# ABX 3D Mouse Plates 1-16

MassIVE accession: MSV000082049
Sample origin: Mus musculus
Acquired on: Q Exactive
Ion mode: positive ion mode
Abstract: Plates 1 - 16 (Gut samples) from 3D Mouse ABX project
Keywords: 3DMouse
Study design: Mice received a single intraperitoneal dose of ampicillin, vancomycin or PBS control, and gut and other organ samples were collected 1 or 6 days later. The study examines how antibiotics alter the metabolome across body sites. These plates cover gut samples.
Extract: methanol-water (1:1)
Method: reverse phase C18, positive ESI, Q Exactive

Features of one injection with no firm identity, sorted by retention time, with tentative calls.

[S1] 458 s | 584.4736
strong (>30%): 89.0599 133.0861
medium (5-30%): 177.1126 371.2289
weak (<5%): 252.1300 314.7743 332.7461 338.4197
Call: Tentatively CCCCCCCCCCCCCCOCCOCCOCCOCCOCCOCCOCCOCCO or a related isomer (C30H62O9, [M+NH4]+). Confidence 0.60.
Peaks: 89.0599 = C4H9O2+ | 133.0861 = C6H13O3+ | 177.1126 = C8H17O4+ | 371.2289 = C16H35O9+
Possible structures for C30H62O9 [M+NH4]+ (probability): CCCCCCCCCCCCCCOCCOCCOCCOCCOCCOCCOCCOCCO (0.60) | none of these (0.40)

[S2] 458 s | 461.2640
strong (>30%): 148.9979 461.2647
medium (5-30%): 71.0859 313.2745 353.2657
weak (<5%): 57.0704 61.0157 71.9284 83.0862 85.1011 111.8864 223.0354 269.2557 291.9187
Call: Tentatively CCCCCCCCCCCCCCCC(=O)OCC(O)COP(=O)(O)OCC or a related isomer (C21H43O7P, [M+Na]+). Class: Glycerophospholipids. Confidence 0.53.
Peaks: 57.0704 = C4H9+ | 71.0859 = C5H11+ | 83.0862 = C6H11+ | 85.1011 = C6H13+ | 148.9979 = C2H7NaO4P+ | 223.0354 = C5H13NaO6P+ | 313.2745 = C19H37O3+ | 353.2657 = C19H38NaO4+ | 461.2647 = C21H43NaO7P+ (precursor)
Possible structures for C21H43O7P [M+Na]+ (probability): CCCCCCCCCCCCCCCC(=O)OCC(O)COP(=O)(O)OCC (0.53) | CCCCCCCCCCCCCCCC(=O)OCC(O)COP(=O)(OC)OC (0.24) | none of these (0.23)

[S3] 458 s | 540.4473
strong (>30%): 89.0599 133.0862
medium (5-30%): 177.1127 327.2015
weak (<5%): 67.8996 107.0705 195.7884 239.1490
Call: Tentatively CCCCCCCCCCCCCCOCCOCCOCCOCCOCCOCCOCCO or a related isomer (C28H58O8, [M+NH4]+). Class: Organooxygen compounds. Confidence 0.61.
Peaks: 327.2015 = C14H31O8+
Possible structures for C28H58O8 [M+NH4]+ (probability): CCCCCCCCCCCCCCOCCOCCOCCOCCOCCOCCOCCO (0.61) | none of these (0.39)

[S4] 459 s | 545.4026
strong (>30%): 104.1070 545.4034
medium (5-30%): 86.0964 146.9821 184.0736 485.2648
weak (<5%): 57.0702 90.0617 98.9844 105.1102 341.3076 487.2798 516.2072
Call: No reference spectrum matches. No formula scored well. Small ions: 104.1070 C5H14NO+, 86.0964 C5H12N+. Possible markers: 104.1070 (choline).

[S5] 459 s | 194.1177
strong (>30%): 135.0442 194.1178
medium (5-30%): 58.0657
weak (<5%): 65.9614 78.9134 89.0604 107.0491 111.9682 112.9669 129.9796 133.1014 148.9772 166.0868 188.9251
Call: Tentatively (4-carboxyphenyl)methyl-trimethylazanium, C[N+](C)(C)Cc1ccc(C(=O)O)cc1 (C11H16NO2, [M]+). Confidence 0.58.
Peaks: 58.0657 = C3H8N+ | 135.0442 = C8H7O2+ (C3H9N lost) | 194.1178 = C11H16NO2+ (precursor)
Possible structures for C11H16NO2 [M]+ (probability): (4-carboxyphenyl)methyl-trimethylazanium, C[N+](C)(C)Cc1ccc(C(=O)O)cc1 (0.58) | (3-carboxyphenyl)methyl-trimethylazanium, C[N+](C)(C)Cc1cccc(C(=O)O)c1 (0.06) | none of these (0.36)

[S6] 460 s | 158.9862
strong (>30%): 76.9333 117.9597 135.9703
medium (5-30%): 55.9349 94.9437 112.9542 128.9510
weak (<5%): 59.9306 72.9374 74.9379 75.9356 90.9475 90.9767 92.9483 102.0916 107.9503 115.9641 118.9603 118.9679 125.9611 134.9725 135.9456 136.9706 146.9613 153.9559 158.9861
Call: Likely inorganic or metal-containing ion. Confidence 0.80.

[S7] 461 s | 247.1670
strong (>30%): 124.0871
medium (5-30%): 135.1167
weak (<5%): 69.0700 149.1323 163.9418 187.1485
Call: The ion is C12H19N6+. A better scan would help confirm this. Confidence 0.95.
Peaks: 124.0871 = C6H10N3+

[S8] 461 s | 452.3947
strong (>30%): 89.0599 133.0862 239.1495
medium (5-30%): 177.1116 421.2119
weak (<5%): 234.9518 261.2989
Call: Likely CCCCCCCCCCCCCCOCCOCCOCCOCCOCCO or a close isomer (C24H50O6, [M+NH4]+). Confidence 0.74.
Peaks: 239.1495 = C10H23O6+
Possible structures for C24H50O6 [M+NH4]+ (probability): CCCCCCCCCCCCCCOCCOCCOCCOCCOCCO (0.74) | none of these (0.26)

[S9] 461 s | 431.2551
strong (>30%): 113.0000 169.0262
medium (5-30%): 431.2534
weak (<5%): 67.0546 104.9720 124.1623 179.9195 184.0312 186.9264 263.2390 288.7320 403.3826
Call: Ion formula probably C24H35N2O5+. A better scan would help confirm this. Some main peaks are unassigned, so the spectrum may be mixed.

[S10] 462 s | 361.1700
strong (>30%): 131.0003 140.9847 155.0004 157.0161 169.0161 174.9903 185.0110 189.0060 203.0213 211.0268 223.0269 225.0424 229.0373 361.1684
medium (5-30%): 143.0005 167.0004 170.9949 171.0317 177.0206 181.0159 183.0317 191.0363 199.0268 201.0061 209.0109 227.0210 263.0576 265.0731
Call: Probably not a sample metabolite as such: nickel adduct ion, NiC17H35O2S+. Confidence 0.69.

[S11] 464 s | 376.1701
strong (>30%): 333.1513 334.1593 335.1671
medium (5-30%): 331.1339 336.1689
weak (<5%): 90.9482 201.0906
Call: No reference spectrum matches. Formula candidates: C19H26N3O3S+ (score 0.17, explains 86%). Mass differences fit C2H2O to 334.1593.

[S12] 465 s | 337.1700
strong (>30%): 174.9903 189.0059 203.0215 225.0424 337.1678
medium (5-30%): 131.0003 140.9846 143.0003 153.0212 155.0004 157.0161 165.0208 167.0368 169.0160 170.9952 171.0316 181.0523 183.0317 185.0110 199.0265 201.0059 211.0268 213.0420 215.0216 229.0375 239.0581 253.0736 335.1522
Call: Probably not a sample metabolite as such: nickel adduct ion, NiC15H35O2S+. Confidence 0.66.

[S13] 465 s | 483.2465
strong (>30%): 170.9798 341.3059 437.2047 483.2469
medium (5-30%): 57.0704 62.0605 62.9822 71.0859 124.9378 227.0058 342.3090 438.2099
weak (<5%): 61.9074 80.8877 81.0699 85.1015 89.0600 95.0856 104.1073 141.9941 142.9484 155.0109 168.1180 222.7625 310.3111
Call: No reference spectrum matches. No formula scored well. Mass differences fit C2H6O to 437.2047. Small ions: 95.0856 C7H11+, 85.1015 C6H13+, 71.0859 C5H11+, 62.0605 C2H8NO+, 57.0704 C4H9+.

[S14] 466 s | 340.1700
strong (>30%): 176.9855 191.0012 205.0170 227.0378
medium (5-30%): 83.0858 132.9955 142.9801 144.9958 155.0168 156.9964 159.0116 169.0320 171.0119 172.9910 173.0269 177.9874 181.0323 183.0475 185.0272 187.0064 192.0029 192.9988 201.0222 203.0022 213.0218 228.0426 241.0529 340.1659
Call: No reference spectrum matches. No formula scored well. Small ions: 83.0858 C6H11+.

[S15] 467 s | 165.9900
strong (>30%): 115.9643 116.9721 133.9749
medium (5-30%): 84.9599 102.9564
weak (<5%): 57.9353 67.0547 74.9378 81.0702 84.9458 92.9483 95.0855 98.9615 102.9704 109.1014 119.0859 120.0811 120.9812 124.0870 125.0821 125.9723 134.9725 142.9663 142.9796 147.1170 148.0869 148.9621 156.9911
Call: Likely inorganic or metal-containing ion. Confidence 0.80.

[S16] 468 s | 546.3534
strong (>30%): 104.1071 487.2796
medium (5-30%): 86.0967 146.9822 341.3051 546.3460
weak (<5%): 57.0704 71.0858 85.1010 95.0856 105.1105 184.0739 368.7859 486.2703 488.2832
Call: Likely formula C26H54NO7P ([M+Na]+, ion C26H54NNaO7P+). Confidence 0.98.
Peaks: 86.0967 = C5H12N+ | 104.1071 = C5H14NO+ | 146.9822 = C2H5NaO4P+ | 341.3051 = C21H41O3+ | 487.2796 = C23H45NaO7P+ (C3H9N lost)

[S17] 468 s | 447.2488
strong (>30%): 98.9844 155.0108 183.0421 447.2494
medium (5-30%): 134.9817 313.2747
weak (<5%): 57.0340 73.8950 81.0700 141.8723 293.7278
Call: Likely formula C20H41O7P ([M+Na]+, ion C20H41NaO7P+). A better scan would help confirm this. Confidence 0.87.
Peaks: 134.9817 = CH5NaO4P+ | 313.2747 = C19H37O3+ | 447.2494 = C20H41NaO7P+ (precursor)
Possible structures for C20H41O7P [M+Na]+ (probability): CCCCCCCCCCCCCCCC(=O)OCC(O)COP(=O)(O)OC (0.46) | CCCCCCCCCCCCCCCC(=O)OC(CO)COP(=O)(O)OC (in silico) (0.04) | none of these (0.50)

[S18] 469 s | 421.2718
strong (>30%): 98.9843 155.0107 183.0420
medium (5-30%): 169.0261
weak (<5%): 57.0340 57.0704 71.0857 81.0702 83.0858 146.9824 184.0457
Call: Ion formula probably C21H42O6P+. Confidence 0.58.
Peaks: 98.9843 = H4O4P+ | 155.0107 = C3H8O5P+ | 169.0261 = C4H10O5P+ | 183.0420 = C5H12O5P+

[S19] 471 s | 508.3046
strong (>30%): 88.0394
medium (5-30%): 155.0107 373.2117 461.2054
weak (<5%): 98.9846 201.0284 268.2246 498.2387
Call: A weak lead: LPS O-18:2, C24H46NO8P, [M+H]+. Confidence 0.63.
Peaks: 88.0394 = C3H6NO2+ | 98.9846 = H4O4P+ | 155.0107 = C3H8O5P+
